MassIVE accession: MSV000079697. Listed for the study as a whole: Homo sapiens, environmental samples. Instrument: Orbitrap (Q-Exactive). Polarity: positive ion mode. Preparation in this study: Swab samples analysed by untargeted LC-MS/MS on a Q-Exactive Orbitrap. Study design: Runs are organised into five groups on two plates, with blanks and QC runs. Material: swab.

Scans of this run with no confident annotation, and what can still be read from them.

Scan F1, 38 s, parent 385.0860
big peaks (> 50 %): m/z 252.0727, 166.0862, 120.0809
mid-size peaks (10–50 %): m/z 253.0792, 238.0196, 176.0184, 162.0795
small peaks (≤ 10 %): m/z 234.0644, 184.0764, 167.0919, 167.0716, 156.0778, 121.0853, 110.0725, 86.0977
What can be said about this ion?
Low-mass fragments fit 120.0809 C8H10N+. Commonly read as 120.0809 (phenylalanine immonium), though other structures fit. Tentative formulas, best first: C15H17N2O10+ (86% of fragment height). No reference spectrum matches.

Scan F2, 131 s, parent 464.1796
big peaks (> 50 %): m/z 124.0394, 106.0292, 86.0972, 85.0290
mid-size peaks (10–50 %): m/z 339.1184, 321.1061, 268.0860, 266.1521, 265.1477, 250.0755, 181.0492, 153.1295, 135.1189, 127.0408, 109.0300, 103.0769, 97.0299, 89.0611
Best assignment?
Low-mass fragments fit 124.0394 C6H6NO2+, 86.0972 C5H12N+, 85.0290 C4H5O2+. No confident formula. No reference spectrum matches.

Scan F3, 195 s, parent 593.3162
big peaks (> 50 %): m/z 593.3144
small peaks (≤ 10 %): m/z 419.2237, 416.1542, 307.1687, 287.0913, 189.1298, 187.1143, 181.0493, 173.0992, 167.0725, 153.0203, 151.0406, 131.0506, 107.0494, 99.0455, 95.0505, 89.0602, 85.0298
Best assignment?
Ion formula probably C26H50NaO13+. This ion alone may not settle the call.

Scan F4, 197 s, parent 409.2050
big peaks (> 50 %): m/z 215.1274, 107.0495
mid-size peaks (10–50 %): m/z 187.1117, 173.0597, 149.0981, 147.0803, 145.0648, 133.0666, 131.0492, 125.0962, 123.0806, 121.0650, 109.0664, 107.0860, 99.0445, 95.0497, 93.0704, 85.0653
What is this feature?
Low-mass fragments fit 121.0650 C8H9O+, 107.0860 C8H11+, 107.0495 C7H7O+, 99.0445 C5H7O2+, 95.0497 C6H7O+, 93.0704 C7H9+, 85.0653 C5H9O+. No confident formula. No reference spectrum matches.

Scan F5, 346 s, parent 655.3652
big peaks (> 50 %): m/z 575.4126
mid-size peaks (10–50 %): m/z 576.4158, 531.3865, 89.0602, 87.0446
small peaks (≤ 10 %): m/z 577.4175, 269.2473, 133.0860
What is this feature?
[M+Na]+ of C29H60O12S; a weak lead is CCCCCCCCCCCCCOCCOCCOCCOCCOCCOCCOCCOCCOS(=O)(=O)O or something close to it. Confidence 0.52.
Assigned peaks: m/z 87.0446 C4H7O2+; m/z 89.0602 C4H9O2+; m/z 133.0860 C6H13O3+; m/z 269.2473 C17H33O2+; m/z 531.3865 C27H56NaO8+; m/z 575.4126 C29H60NaO9+
Chance of each structure for C29H60O12S [M+Na]+: CCCCCCCCCCCCCOCCOCCOCCOCCOCCOCCOCCOCCOS(=O)(=O)O, p=0.52; not listed, p=0.48

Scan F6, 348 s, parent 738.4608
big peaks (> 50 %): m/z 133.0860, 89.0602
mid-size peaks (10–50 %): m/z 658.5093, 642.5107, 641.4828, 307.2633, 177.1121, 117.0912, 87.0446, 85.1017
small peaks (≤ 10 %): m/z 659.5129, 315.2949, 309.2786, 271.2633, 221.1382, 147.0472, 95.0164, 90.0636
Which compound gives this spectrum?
Low-mass fragments fit 133.0860 C6H13O3+, 117.0912 C6H13O2+, 89.0602 C4H9O2+, 87.0446 C4H7O2+, 85.1017 C6H13+. Commonly read as 133.0860 (polyethylene glycol unit), 89.0602 (polyethylene glycol unit), though other structures fit. No confident formula. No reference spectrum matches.

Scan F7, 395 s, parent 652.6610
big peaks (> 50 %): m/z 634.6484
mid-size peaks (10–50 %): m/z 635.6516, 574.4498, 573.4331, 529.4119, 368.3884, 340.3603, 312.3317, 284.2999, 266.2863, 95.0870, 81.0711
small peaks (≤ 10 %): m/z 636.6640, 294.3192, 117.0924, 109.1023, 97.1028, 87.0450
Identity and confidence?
Ion C42H86NO3+, likely [M+H]+ of C42H85NO3; structure open.
